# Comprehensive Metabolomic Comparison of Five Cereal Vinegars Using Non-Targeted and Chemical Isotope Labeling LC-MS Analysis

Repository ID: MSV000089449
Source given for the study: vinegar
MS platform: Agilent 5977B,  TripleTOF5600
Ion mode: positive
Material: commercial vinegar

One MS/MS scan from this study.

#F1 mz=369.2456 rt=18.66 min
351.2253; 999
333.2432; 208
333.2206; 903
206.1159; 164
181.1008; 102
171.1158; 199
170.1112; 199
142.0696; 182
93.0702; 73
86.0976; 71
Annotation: By mass alone: 93.0702 C7H9+, 86.0976 C5H12N+.
